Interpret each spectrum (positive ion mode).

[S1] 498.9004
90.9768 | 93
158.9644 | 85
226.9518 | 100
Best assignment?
Probably not a sample metabolite as such: salt cluster ion, C7H3O10F6Na6+. RT 12.8 min.

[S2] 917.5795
479.2449 | 6
493.2604 | 4
537.2502 | 5 (C32H33N4O4+)
551.2659 | 100 (C33H35N4O4+)
552.2735 | 22
639.2823 | 19 (C36H39N4O7+)
830.5709 | 5
917.5789 | 11 (C56H77N4O7+ (precursor))
Which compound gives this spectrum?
Best ion formula, uncertain: C56H77N4O7+. RT 12.8 min.
Possible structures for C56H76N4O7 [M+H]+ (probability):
  12% C=Cc1c(C)c2cc3nc(c4c5nc(cc6[nH]c(cc1[nH]2)c(C)c6CC)C(C)=C5C(=O)OC4(OC)C(=O)OC)C(CCC(=O)OCC=C(C)CCCC(C)CCCC(C)CCCC(C)C)C3C
  6% C=Cc1c2[nH]c(c1C)C=C1N=C(C(=C(O)C(=O)OC)C3=NC(=CC4=NC(=C2)C(C)=C4CC)C(C)=C3C(=O)OC)C(CCC(=O)OCC=C(C)CCCC(C)CCCC(C)CCCC(C)C)C1C
  82% something else

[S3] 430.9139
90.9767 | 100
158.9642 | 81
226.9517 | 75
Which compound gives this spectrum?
Probably not a sample metabolite as such: salt cluster ion, C6H6O12Na7+. RT 12.9 min.

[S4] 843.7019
81.0699 | 5 (C6H9+)
84.0422 | 3
91.9040 | 7
95.0853 | 6 (C7H11+)
293.2086 | 11 (C16H30NaO3+)
352.4018 | 4
573.4839 | 4 (C35H66NaO4+)
587.4643 | 16 (C35H64NaO5+)
843.7040 | 100 (C51H96NaO7+ (precursor))
What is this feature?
Best ion formula, uncertain: C51H96NaO7+. RT 12.9 min.

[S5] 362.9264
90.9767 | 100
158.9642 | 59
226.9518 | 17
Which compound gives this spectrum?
Probably not a sample metabolite as such: salt cluster ion, C5H5O10Na6+. RT 12.9 min.

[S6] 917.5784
479.2440 | 7
537.2494 | 5 (C32H33N4O4+)
551.2651 | 100 (C33H35N4O4+)
552.2728 | 21
639.2814 | 18 (C36H39N4O7+)
830.5684 | 5
917.5781 | 11 (C56H77N4O7+ (precursor))
Annotation?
Best ion formula, uncertain: C56H77N4O7+. RT 12.9 min.
Possible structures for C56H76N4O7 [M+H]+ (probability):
  12% C=Cc1c(C)c2cc3nc(c4c5nc(cc6[nH]c(cc1[nH]2)c(C)c6CC)C(C)=C5C(=O)OC4(OC)C(=O)OC)C(CCC(=O)OCC=C(C)CCCC(C)CCCC(C)CCCC(C)C)C3C
  6% C=Cc1c2[nH]c(c1C)C=C1N=C(C(=C(O)C(=O)OC)C3=NC(=CC4=NC(=C2)C(C)=C4CC)C(C)=C3C(=O)OC)C(CCC(=O)OCC=C(C)CCCC(C)CCCC(C)CCCC(C)C)C1C
  82% something else

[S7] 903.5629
501.2265 | 9 (C31H33O6+)
519.2388 | 16
531.2407 | 14
537.2502 | 10 (C32H33N4O4+)
547.2320 | 58
565.2463 | 16 (C33H33N4O5+)
575.2272 | 16 (C34H31N4O5+)
607.2550 | 100 (C35H35N4O6+)
624.2575 | 10 (C35H36N4O7+•)
625.2662 | 50 (C35H37N4O7+)
Best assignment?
C55H75N4O7+; most likely C55H74N4O7 as [M+H]+. No structure assigned. RT 12.9 min.
Possible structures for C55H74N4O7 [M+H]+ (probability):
  29% C=Cc1c(C)c2cc3nc(c4c5nc(cc6[nH]c(cc1[nH]2)c(C)c6CC)C(C)=C5C(=O)OC4(O)C(=O)OC)C(CCC(=O)OCC=C(C)CCCC(C)CCCC(C)CCCC(C)C)C3C
  9% C=Cc1c(C)c2cc3nc(c4c5[nH]c(cc6nc(cc1[nH]2)C(CO)=C6CC)c(C)c5C(=O)C4(O)C(=O)OC)C(CCC(=O)OCC=C(C)CCCC(C)CCCC(C)CCCC(C)C)C3C (in silico)
  62% something else

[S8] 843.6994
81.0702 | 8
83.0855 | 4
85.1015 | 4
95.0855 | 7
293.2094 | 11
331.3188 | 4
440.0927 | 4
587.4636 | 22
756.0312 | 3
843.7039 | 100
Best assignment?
Low-mass fragments fit 95.0855 C7H11+, 85.1015 C6H13+, 83.0855 C6H11+, 81.0702 C6H9+. No confident formula. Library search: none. RT 12.9 min.

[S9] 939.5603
497.2331 | 14
501.2262 | 36
515.2419 | 15
525.2264 | 11
557.2527 | 31
573.2475 | 100 (C33H34N4NaO4+)
574.2553 | 12
629.2374 | 64 (C35H34N4NaO6+)
661.2636 | 49
939.5604 | 66 (C56H76N4NaO7+ (precursor))
Best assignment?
C56H76N4NaO7+; most likely C56H76N4O7 as [M+Na]+. No structure assigned. This ion alone may not settle the call. RT 12.9 min.

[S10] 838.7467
81.0701 | 23 (C6H9+)
83.0857 | 17 (C6H11+)
85.1013 | 15 (C6H13+)
95.0856 | 36 (C7H11+)
109.1012 | 18 (C8H13+)
123.1172 | 12 (C9H15+)
226.9525 | 9
313.2738 | 8 (C19H37O3+)
547.4711 | 53
551.5040 | 100 (C35H67O4+)
Annotation?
Best ion formula, uncertain: C51H100NO7+. RT 12.9 min.

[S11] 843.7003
81.0700 | 6 (C6H9+)
83.0855 | 5 (C6H11+)
91.9030 | 4
95.0857 | 6 (C7H11+)
109.1013 | 4 (C8H13+)
123.1169 | 3 (C9H15+)
293.2094 | 10 (C16H30NaO3+)
313.2725 | 3
587.4652 | 16 (C35H64NaO5+)
843.7042 | 100 (C51H96NaO7+ (precursor))
Annotation?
Best ion formula, uncertain: C51H96NaO7+. RT 12.9 min.

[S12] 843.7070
81.0700 | 8 (C6H9+)
83.0858 | 4 (C6H11+)
91.9026 | 2
95.0856 | 6 (C7H11+)
109.1012 | 4 (C8H13+)
293.2092 | 13 (C16H30NaO3+)
313.2720 | 2
414.3388 | 2
587.4642 | 22 (C35H64NaO5+)
843.7042 | 100 (C51H96NaO7+ (precursor))
Identity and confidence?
Best ion formula, uncertain: C51H96NaO7+. RT 13.0 min.

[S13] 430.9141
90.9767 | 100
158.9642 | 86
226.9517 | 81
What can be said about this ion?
Probably not a sample metabolite as such: salt cluster ion, C6H6O12Na7+. RT 13.0 min.

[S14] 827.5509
91.9033 | 5
475.2120 | 5 (C30H27N4O2+)
493.2608 | 7 (C31H33N4O2+)
520.2435 | 4
521.2534 | 28 (C32H33N4O3+)
548.2395 | 22
549.2487 | 100 (C33H33N4O4+)
799.5483 | 6
Annotation?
Best ion formula, uncertain: C53H71N4O4+. RT 13.0 min.
Possible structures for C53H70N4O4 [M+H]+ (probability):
  11% C=Cc1c(C)c2cc3nc(c4c5[nH]c(cc6nc(cc1[nH]2)C(C=O)=C6CC)c(C)c5C(=O)C4)C(CCC(=O)OCC=C(C)CCCC(C)CCCC(C)CCCC(C)C)C3C (in silico)
  6% C=Cc1c(C)c2cc3nc(c4c5[nH]c(cc6nc(cc1[nH]2)C(C=O)=C6CC)c(C)c5C(=O)C4)C(CCC(=O)OCC=C(C)CC(C)CC(C)CCCC(C)CCCCC)C3C
  4% C=Cc1c(C)c2cc3nc(c4c5[nH]c(cc6nc(cc1[nH]2)C(C)=C6CC)c(C)c5C(=O)C4=O)C(CCC(=O)OCC=C(C)CCCC(C)CCCC(C)CCCC(C)C)C3C (in silico)
  79% something else

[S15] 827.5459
447.2186 | 4 (C29H27N4O+)
475.2130 | 12 (C30H27N4O2+)
493.2607 | 6 (C31H33N4O2+)
503.2449 | 8 (C32H31N4O2+)
521.2534 | 28 (C32H33N4O3+)
548.2374 | 26
549.2480 | 100 (C33H33N4O4+)
799.5461 | 6
827.5493 | 27 (C53H71N4O4+ (precursor))
Which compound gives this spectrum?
Best ion formula, uncertain: C53H71N4O4+. RT 13.0 min.
Possible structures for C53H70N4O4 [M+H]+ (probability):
  11% C=Cc1c(C)c2cc3nc(c4c5[nH]c(cc6nc(cc1[nH]2)C(C=O)=C6CC)c(C)c5C(=O)C4)C(CCC(=O)OCC=C(C)CCCC(C)CCCC(C)CCCC(C)C)C3C (in silico)
  6% C=Cc1c(C)c2cc3nc(c4c5[nH]c(cc6nc(cc1[nH]2)C(C=O)=C6CC)c(C)c5C(=O)C4)C(CCC(=O)OCC=C(C)CC(C)CC(C)CCCC(C)CCCCC)C3C
  4% C=Cc1c(C)c2cc3nc(c4c5[nH]c(cc6nc(cc1[nH]2)C(C)=C6CC)c(C)c5C(=O)C4=O)C(CCC(=O)OCC=C(C)CCCC(C)CCCC(C)CCCC(C)C)C3C (in silico)
  79% something else

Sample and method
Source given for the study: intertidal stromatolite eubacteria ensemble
Instrument: Q Exactive
Preparation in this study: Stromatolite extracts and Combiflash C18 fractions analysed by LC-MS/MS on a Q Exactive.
Setting: intertidal pool
Study: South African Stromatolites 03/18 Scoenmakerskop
